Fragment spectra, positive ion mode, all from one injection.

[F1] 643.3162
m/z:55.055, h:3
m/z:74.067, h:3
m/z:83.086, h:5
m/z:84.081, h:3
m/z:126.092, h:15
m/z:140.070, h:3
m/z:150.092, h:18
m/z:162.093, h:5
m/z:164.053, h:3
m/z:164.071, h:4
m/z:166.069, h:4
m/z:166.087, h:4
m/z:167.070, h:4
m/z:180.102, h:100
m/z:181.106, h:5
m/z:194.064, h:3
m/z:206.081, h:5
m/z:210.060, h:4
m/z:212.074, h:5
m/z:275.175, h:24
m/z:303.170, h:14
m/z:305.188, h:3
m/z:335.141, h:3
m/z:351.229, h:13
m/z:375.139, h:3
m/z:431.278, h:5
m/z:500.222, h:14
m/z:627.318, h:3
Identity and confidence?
Likely formula C33H46N4O7S ([M+H]+, ion C33H47N4O7S+). Likely class: Tetrapyrroles and derivatives. Estimated probability 0.88. It comes off at 270 s.
Peaks:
  500.222 = C26H34N3O5S+
  431.278 = C30H39S+
  351.229 = C19H31N2O4+
  303.170 = C17H23N2O3+
  212.074 = C10H14NO2S+
  210.060 = C6H12NO7+
  206.081 = C11H12NO3+
  180.102 = C10H14NO2+
  167.070 = C9H11O3+
  166.087 = C9H12NO2+
  162.093 = C10H12NO+
  150.092 = C9H12NO+
  126.092 = C7H12NO+
  83.086 = C6H11+

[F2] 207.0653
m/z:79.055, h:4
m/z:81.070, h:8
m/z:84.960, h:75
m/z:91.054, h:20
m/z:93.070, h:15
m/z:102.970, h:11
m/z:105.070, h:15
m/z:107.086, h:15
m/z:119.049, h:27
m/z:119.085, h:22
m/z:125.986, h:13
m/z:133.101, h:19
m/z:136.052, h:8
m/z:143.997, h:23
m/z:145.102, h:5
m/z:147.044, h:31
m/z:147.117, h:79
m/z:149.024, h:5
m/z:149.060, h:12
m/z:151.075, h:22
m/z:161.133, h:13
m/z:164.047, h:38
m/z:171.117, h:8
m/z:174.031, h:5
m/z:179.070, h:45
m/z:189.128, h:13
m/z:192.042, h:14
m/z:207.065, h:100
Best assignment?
The ion is C11H11O4+. Estimated probability 1.00. It comes off at 274 s.
Peaks:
  207.065 = C11H11O4+ precursor
  192.042 = C10H8O4+•
  179.070 = C10H11O3+ (loss of CO)
  164.047 = C9H8O3+•
  151.075 = C9H11O2+ (loss of C2O2)
  149.060 = C9H9O2+ (loss of C2H2O2)
  149.024 = C8H5O3+ (loss of C3H6O)
  147.044 = C9H7O2+ (loss of C2H4O2)
  119.085 = C9H11+ (loss of C2O4)
  119.049 = C8H7O+ (loss of C3H4O3)
  107.086 = C8H11+ (loss of C3O4)
  105.070 = C8H9+
  93.070 = C7H9+
  91.054 = C7H7+
  79.055 = C6H7+

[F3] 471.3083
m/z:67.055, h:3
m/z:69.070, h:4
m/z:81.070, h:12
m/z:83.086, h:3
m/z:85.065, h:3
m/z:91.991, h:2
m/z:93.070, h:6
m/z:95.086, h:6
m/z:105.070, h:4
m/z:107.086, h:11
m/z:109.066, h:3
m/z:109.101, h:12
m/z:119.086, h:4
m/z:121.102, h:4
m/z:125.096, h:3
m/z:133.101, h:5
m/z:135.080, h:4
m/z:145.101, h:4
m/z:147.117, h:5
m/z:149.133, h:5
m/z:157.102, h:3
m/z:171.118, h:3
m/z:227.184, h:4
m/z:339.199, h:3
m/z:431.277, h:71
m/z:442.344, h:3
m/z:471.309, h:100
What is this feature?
Ion formula probably C27H44NaO5+. Estimated probability 0.50. It comes off at 269 s.
Candidates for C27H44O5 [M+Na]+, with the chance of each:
  C=CCC1C(O)C2C(CC(O)C3(C)C(C(C)CCC(=O)O)CCC23)C2(C)CCC(O)CC12, p=0.10
  C=CCOC(=O)CCC(C)C1CCC2C3C(O)CC4CC(O)CCC4(C)C3CC(O)C12C, p=0.03
  something else, p=0.87
Peaks:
  471.309 = C27H44NaO5+ precursor
  431.277 = C24H40NaO5+ (loss of C3H4)
  171.118 = C13H15+
  157.102 = C12H13+
  149.133 = C11H17+
  147.117 = C11H15+
  145.101 = C11H13+
  135.080 = C9H11O+
  133.101 = C10H13+
  125.096 = C8H13O+
  121.102 = C9H13+
  119.086 = C9H11+
  109.101 = C8H13+
  109.066 = C7H9O+
  107.086 = C8H11+
  105.070 = C8H9+
  95.086 = C7H11+
  93.070 = C7H9+
  85.065 = C5H9O+
  83.086 = C6H11+
  81.070 = C6H9+
  69.070 = C5H9+

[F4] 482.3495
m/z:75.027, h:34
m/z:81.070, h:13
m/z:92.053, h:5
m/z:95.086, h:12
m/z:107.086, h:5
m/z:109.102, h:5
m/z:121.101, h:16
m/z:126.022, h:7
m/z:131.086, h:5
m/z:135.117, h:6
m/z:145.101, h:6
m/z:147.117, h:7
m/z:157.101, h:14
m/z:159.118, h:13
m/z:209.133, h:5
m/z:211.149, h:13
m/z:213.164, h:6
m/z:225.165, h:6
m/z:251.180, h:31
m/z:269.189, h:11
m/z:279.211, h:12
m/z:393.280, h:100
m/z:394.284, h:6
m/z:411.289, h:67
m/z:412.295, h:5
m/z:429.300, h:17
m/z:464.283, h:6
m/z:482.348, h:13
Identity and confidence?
Likely formula C27H44O6 ([M+NH4]+, ion C27H48NO6+). Likely class: Steroids and steroid derivatives. Estimated probability 0.86. It comes off at 273 s.
Peaks:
  482.348 = C27H48NO6+ precursor
  429.300 = C27H41O4+ (loss of 2 H2O + NH3)
  411.289 = C27H39O3+ (loss of H9NO3)
  393.280 = C27H37O2+ (loss of H11NO4)
  251.180 = C19H23+
  225.165 = C17H21+
  213.164 = C16H21+
  211.149 = C16H19+
  209.133 = C16H17+
  159.118 = C12H15+
  157.101 = C12H13+
  147.117 = C11H15+
  145.101 = C11H13+
  135.117 = C10H15+
  131.086 = C10H11+
  121.101 = C9H13+
  109.102 = C8H13+
  107.086 = C8H11+
  95.086 = C7H11+
  81.070 = C6H9+

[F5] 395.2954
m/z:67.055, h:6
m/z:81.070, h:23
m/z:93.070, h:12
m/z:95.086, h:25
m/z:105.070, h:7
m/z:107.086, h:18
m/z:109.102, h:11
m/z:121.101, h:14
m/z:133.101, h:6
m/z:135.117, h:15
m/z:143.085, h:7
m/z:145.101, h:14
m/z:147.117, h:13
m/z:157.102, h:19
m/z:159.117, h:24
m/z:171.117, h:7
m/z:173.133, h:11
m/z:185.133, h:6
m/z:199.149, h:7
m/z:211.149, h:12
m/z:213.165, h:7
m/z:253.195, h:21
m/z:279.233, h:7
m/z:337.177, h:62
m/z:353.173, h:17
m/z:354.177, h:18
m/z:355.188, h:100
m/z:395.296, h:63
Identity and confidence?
Ion formula probably C27H39O2+. A better scan would help confirm this. Estimated probability 0.88. It comes off at 275 s.
Candidates, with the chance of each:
  Calcipotriol, C=C1C(=CC=C2CCCC3(C)C2CCC3C(C)C=CC(O)C2CC2)CC(O)CC1O as [M+H-H2O]+, p=0.26
  C=C1CCC(O)CC1=CC=C1CCCC2(C)C(C(C)CC#CC(C)(C)O)=CCC12 as [M+H]+, p=0.07
  something else, p=0.67
Peaks:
  395.296 = C27H39O2+ precursor
  279.233 = C18H31O2+
  253.195 = C19H25+
  213.165 = C16H21+
  211.149 = C16H19+
  199.149 = C15H19+
  185.133 = C14H17+
  173.133 = C13H17+
  171.117 = C13H15+
  159.117 = C12H15+
  157.102 = C12H13+
  147.117 = C11H15+
  145.101 = C11H13+
  143.085 = C11H11+
  135.117 = C10H15+
  133.101 = C10H13+
  121.101 = C9H13+
  109.102 = C8H13+
  107.086 = C8H11+
  105.070 = C8H9+
  95.086 = C7H11+
  93.070 = C7H9+
  81.070 = C6H9+
  67.055 = C5H7+

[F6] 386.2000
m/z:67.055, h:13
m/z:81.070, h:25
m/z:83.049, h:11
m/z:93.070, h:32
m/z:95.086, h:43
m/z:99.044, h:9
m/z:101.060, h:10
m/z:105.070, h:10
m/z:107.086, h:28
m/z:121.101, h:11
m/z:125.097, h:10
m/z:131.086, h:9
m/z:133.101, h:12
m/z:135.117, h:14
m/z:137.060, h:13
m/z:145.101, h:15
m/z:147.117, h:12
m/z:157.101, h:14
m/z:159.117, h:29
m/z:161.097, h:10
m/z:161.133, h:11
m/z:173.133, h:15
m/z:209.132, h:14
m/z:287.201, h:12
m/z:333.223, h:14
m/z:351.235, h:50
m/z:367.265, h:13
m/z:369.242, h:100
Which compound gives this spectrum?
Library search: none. Formula: undetermined. Fragments with one fitting formula: 173.133 C13H17+, 161.133 C12H17+, 159.117 C12H15+, 157.101 C12H13+, 147.117 C11H15+, 145.101 C11H13+, 135.117 C10H15+, 133.101 C10H13+, 131.086 C10H11+, 125.097 C8H13O+, 121.101 C9H13+, 107.086 C8H11+, 105.070 C8H9+, 101.060 C5H9O2+, 99.044 C5H7O2+, 95.086 C7H11+, 93.070 C7H9+, 83.049 C5H7O+, 81.070 C6H9+, 67.055 C5H7+. It comes off at 266 s.

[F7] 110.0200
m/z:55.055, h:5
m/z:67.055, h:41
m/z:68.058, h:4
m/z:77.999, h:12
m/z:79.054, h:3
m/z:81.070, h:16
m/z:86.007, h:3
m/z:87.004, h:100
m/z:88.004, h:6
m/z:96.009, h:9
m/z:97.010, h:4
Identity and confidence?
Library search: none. Formula: undetermined. It comes off at 272 s.

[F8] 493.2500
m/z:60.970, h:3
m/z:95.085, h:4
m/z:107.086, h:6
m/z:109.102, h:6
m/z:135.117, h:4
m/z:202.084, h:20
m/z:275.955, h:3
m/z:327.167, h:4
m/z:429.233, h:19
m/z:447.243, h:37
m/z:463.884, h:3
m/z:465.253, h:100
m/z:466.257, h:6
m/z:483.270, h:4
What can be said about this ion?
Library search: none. Formula: undetermined. Fragments with one fitting formula: 109.102 C8H13+, 107.086 C8H11+. It comes off at 274 s.

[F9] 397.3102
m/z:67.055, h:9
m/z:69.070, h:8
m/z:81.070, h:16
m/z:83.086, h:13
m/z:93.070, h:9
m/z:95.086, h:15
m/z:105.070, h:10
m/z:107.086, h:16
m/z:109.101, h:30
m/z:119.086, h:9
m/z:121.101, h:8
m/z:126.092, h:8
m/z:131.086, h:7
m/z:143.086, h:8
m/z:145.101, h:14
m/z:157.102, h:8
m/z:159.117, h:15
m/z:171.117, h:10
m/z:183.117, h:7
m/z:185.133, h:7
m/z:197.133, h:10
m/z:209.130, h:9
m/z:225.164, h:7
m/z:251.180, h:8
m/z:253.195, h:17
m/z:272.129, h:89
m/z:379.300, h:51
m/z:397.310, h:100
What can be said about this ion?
The ion is C27H41O2+. Likely class: Steroids and steroid derivatives. Estimated probability 1.00. It comes off at 269 s.
Peaks:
  397.310 = C27H41O2+ precursor
  379.300 = C27H39O+ (loss of H2O)
  253.195 = C19H25+
  251.180 = C19H23+
  225.164 = C17H21+
  197.133 = C15H17+
  185.133 = C14H17+
  183.117 = C14H15+
  171.117 = C13H15+
  159.117 = C12H15+
  157.102 = C12H13+
  145.101 = C11H13+
  143.086 = C11H11+
  131.086 = C10H11+
  121.101 = C9H13+
  119.086 = C9H11+
  109.101 = C8H13+
  107.086 = C8H11+
  105.070 = C8H9+
  95.086 = C7H11+
  93.070 = C7H9+
  83.086 = C6H11+
  81.070 = C6H9+
  69.070 = C5H9+
  67.055 = C5H7+

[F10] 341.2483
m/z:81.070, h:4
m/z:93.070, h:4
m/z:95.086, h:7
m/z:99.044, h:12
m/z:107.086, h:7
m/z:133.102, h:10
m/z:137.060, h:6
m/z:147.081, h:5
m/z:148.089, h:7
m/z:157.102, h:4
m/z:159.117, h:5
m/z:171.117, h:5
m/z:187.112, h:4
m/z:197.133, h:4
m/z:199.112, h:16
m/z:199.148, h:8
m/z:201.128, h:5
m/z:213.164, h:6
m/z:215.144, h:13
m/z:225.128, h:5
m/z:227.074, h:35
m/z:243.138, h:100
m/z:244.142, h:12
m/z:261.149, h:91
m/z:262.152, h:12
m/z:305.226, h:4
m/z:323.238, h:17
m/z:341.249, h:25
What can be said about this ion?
Ion formula probably C23H33O2+. A better scan would help confirm this. Estimated probability 0.76. It comes off at 264 s.
Candidates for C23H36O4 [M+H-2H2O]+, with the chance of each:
  Nor-3k, 7a-COOH, CC(CC(=O)O)C1CCC2C3C(O)CC4CC(=O)CCC4(C)C3CCC12C, p=0.23
  CC(CC(=O)O)C1CCC2=C3CCC4CC(O)CCC4(C)C3CC(O)C21C (in silico), p=0.03
  something else, p=0.74
Peaks:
  341.249 = C23H33O2+ precursor
  323.238 = C23H31O+ (loss of H2O)
  243.138 = C16H19O2+ (loss of C7H14)
  225.128 = C16H17O+
  215.144 = C15H19O+
  213.164 = C16H21+
  201.128 = C14H17O+
  199.148 = C15H19+
  199.112 = C14H15O+
  197.133 = C15H17+
  187.112 = C13H15O+
  171.117 = C13H15+
  159.117 = C12H15+
  157.102 = C12H13+
  147.081 = C10H11O+
  137.060 = C8H9O2+
  133.102 = C10H13+
  107.086 = C8H11+
  99.044 = C5H7O2+
  95.086 = C7H11+
  81.070 = C6H9+

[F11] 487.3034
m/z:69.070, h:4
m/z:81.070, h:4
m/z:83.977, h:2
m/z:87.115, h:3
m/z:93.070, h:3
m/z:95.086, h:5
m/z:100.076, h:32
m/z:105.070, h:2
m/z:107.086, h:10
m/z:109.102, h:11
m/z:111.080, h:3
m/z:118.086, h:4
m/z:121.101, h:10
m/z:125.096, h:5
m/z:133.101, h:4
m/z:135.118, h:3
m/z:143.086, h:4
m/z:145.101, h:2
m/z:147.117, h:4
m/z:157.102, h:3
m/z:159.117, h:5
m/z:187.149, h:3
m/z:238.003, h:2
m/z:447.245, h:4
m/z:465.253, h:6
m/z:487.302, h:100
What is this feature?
Likely formula C27H44O6 ([M+Na]+, ion C27H44NaO6+). A better scan would help confirm this. Estimated probability 0.84. It comes off at 273 s.
Candidates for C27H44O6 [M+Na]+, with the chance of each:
  Ecdysone, CC(C(O)CCC(C)(C)O)C1CCC2(O)C3=CC(=O)C4CC(O)C(O)CC4(C)C3CCC12C, p=0.12
  CC(C)(O)CCC(O)C(C)(O)C1CCC2C3=CC(=O)C4CC(O)C(O)CC4(C)C3CCC21C, p=0.09
  Ponasterone A, CC(C)CCC(O)C(C)(O)C1CCC2(O)C3=CC(=O)C4CC(O)C(O)CC4(C)C3CCC12C, p=0.04
  Alliogenin, CC1CCC2(OC1)OC1CC3C4CC(O)C5(O)CC(O)C(O)CC5(C)C4CCC3(C)C1C2C, p=0.03
  something else, p=0.72
Peaks:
  487.302 = C27H44NaO6+ precursor
  187.149 = C14H19+
  159.117 = C12H15+
  157.102 = C12H13+
  147.117 = C11H15+
  145.101 = C11H13+
  143.086 = C11H11+
  135.118 = C10H15+
  133.101 = C10H13+
  125.096 = C8H13O+
  121.101 = C9H13+
  111.080 = C7H11O+
  109.102 = C8H13+
  107.086 = C8H11+
  105.070 = C8H9+
  95.086 = C7H11+
  93.070 = C7H9+
  81.070 = C6H9+
  69.070 = C5H9+

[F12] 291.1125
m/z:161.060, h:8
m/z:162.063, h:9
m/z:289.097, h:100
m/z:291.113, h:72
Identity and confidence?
Ion formula probably C18H15N2O2+. A better scan would help confirm this. It comes off at 262 s.

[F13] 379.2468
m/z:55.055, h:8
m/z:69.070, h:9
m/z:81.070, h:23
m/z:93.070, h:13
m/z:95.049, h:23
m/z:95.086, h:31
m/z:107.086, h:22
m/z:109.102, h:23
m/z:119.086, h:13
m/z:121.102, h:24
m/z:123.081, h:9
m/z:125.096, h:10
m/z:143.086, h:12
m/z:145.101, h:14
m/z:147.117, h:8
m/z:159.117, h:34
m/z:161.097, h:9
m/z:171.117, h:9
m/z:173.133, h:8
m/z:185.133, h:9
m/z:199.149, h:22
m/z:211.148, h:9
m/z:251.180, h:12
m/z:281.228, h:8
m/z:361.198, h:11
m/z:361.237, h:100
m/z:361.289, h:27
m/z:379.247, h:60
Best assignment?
Ion formula probably C22H35O5+. Estimated probability 0.53. It comes off at 261 s.
Peaks:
  379.247 = C22H35O5+ precursor
  281.228 = C21H29+ (loss of CH6O5)
  251.180 = C19H23+
  199.149 = C15H19+
  185.133 = C14H17+
  173.133 = C13H17+
  171.117 = C13H15+
  159.117 = C12H15+
  147.117 = C11H15+
  145.101 = C11H13+
  143.086 = C11H11+
  125.096 = C8H13O+
  123.081 = C8H11O+
  121.102 = C9H13+
  119.086 = C9H11+
  109.102 = C8H13+
  107.086 = C8H11+
  95.086 = C7H11+
  95.049 = C6H7O+
  93.070 = C7H9+
  81.070 = C6H9+
  69.070 = C5H9+
  55.055 = C4H7+

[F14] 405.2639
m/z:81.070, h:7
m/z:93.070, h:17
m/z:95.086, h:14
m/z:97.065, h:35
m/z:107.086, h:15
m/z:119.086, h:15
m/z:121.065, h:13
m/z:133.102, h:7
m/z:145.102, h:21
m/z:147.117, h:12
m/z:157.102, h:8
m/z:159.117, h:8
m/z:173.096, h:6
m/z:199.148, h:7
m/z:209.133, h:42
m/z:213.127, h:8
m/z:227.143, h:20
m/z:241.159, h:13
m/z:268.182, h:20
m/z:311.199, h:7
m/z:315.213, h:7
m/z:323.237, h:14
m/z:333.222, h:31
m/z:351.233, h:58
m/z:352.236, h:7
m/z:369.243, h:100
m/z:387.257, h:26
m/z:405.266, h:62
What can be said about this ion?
Tentatively 7alpha,12alpha-dihydroxy-3-oxochol-4-en-24-oate, CC(CCC(=O)O)C1CCC2C3C(O)CC4=CC(=O)CCC4(C)C3CC(O)C12C or a related isomer (C24H36O5, [M+H]+). Likely class: Steroids and steroid derivatives. Estimated probability 0.51. It comes off at 266 s.
Candidates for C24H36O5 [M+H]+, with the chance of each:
  7alpha,12alpha-dihydroxy-3-oxochol-4-en-24-oate, CC(CCC(=O)O)C1CCC2C3C(O)CC4=CC(=O)CCC4(C)C3CC(O)C12C, p=0.36
  3alpha,12alpha-Dihydroxy-6-oxo-5beta-chol-7-en-24-oic Acid, CC(CCC(=O)O)C1CCC2C3=CC(=O)C4CC(O)CCC4(C)C3CC(O)C21C, p=0.12
  something else, p=0.52
Peaks:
  405.266 = C24H37O5+ precursor
  369.243 = C24H33O3+ (loss of 2 H2O)
  351.233 = C24H31O2+ (loss of 3 H2O)
  333.222 = C24H29O+ (loss of H8O4)
  323.237 = C23H31O+ (loss of CH6O4)
  268.182 = C19H24O+•
  241.159 = C17H21O+
  227.143 = C16H19O+
  213.127 = C15H17O+
  209.133 = C16H17+
  199.148 = C15H19+
  173.096 = C12H13O+
  159.117 = C12H15+
  157.102 = C12H13+
  147.117 = C11H15+
  145.102 = C11H13+
  133.102 = C10H13+
  121.065 = C8H9O+
  119.086 = C9H11+
  107.086 = C8H11+
  97.065 = C6H9O+
  95.086 = C7H11+
  93.070 = C7H9+
  81.070 = C6H9+

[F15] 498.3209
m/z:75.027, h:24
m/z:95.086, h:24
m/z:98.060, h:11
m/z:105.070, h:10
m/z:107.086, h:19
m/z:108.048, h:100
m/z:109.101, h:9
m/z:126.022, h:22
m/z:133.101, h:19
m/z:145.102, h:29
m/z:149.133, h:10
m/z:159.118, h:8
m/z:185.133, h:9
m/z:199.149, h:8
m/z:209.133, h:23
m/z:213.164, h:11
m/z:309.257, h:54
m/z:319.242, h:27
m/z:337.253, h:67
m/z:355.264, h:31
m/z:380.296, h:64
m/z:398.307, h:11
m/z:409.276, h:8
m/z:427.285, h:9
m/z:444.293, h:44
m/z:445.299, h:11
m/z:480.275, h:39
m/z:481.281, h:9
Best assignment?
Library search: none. Formula: undetermined. Fragments with one fitting formula: 149.133 C11H17+, 145.102 C11H13+, 133.101 C10H13+, 109.101 C8H13+, 107.086 C8H11+, 105.070 C8H9+, 98.060 C5H8NO+, 95.086 C7H11+. It comes off at 261 s.

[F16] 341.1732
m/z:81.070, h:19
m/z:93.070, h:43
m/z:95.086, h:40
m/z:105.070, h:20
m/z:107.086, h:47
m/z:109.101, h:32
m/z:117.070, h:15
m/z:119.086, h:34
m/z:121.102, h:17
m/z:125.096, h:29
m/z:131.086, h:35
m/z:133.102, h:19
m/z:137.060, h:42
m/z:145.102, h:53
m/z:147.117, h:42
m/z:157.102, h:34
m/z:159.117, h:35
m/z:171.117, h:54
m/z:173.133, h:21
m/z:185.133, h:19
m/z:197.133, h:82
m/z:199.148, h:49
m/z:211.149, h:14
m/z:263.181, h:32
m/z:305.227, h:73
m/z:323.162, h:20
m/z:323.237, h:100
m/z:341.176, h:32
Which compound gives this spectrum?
Ion formula probably C19H26NaO4+. This ion alone may not settle the call. Estimated probability 0.58. It comes off at 262 s.
Peaks:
  341.176 = C19H26NaO4+ precursor
  323.162 = C19H24NaO3+ (loss of H2O)
  211.149 = C16H19+
  199.148 = C15H19+
  197.133 = C15H17+
  185.133 = C14H17+
  173.133 = C13H17+
  171.117 = C13H15+
  159.117 = C12H15+
  157.102 = C12H13+
  147.117 = C11H15+
  145.102 = C11H13+
  137.060 = C8H9O2+
  133.102 = C10H13+
  131.086 = C10H11+
  125.096 = C8H13O+
  121.102 = C9H13+
  119.086 = C9H11+
  117.070 = C9H9+
  109.101 = C8H13+
  107.086 = C8H11+
  105.070 = C8H9+
  95.086 = C7H11+
  93.070 = C7H9+
  81.070 = C6H9+

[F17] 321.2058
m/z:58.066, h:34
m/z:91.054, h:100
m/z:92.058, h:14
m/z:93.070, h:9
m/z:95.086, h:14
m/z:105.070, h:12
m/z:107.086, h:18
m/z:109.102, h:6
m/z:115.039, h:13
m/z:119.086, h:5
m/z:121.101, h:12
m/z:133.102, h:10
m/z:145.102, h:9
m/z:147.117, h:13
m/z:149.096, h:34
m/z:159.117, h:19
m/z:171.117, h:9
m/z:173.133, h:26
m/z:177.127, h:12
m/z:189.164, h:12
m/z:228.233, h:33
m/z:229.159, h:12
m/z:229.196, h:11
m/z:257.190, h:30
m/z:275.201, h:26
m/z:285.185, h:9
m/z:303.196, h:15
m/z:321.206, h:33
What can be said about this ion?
Likely formula C19H28O4 ([M+H]+, ion C19H29O4+). Estimated probability 0.82. It comes off at 272 s.
Peaks:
  321.206 = C19H29O4+ precursor
  303.196 = C19H27O3+ (loss of H2O)
  285.185 = C19H25O2+ (loss of 2 H2O)
  275.201 = C18H27O2+ (loss of CH2O2)
  257.190 = C18H25O+ (loss of CH2O2 + H2O)
  229.196 = C17H25+ (loss of C2H4O4)
  229.159 = C16H21O+ (loss of C3H8O3)
  189.164 = C14H21+
  177.127 = C12H17O+
  173.133 = C13H17+
  171.117 = C13H15+
  159.117 = C12H15+
  149.096 = C10H13O+
  147.117 = C11H15+
  145.102 = C11H13+
  133.102 = C10H13+
  121.101 = C9H13+
  119.086 = C9H11+
  115.039 = C5H7O3+
  109.102 = C8H13+
  107.086 = C8H11+
  105.070 = C8H9+
  95.086 = C7H11+
  93.070 = C7H9+
  91.054 = C7H7+

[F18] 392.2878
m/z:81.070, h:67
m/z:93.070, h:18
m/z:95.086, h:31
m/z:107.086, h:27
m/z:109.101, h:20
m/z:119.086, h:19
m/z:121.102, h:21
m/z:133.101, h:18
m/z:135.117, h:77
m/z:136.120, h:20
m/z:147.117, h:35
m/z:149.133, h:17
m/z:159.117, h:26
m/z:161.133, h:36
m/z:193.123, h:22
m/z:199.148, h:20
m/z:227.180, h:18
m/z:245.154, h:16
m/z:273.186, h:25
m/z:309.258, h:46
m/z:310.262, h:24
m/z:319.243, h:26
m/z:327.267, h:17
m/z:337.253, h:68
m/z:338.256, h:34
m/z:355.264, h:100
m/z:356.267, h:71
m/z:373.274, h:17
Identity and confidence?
[M+H]+ of C24H38O4; probably 12-Ketolithocholic acid, CC(CCC(=O)O)C1CCC2C3CCC4CC(O)CCC4(C)C3CC(=O)C12C or a near isomer. Likely class: Steroids and steroid derivatives. What was isolated is the M+1 isotope of that ion. Estimated probability 0.78. It comes off at 263 s.

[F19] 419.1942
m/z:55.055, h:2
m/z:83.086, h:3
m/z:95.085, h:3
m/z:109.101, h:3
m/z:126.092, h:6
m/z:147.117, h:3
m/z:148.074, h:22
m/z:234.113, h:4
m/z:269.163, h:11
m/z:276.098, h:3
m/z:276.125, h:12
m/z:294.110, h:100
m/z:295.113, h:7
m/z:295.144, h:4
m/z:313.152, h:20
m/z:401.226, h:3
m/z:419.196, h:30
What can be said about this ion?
Likely formula C23H28N2O4 ([M+Na]+, ion C23H28N2NaO4+). Estimated probability 0.77. It comes off at 267 s.
Peaks:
  419.196 = C23H28N2NaO4+ precursor
  313.152 = C16H22N2NaO3+
  294.110 = C16H17NNaO3+
  269.163 = C15H22N2NaO+
  148.074 = C7H11NNaO+
  126.092 = C7H12NO+

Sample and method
Organism or sample type: Rattus norvegicus
MS platform: Q Exactive
Preparation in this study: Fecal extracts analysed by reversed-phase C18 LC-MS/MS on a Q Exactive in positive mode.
Treatment: prebiotic diet
Material: feces
Setting: chronic disruption of rhythms
Title: ONR Primary - Rat - fecal
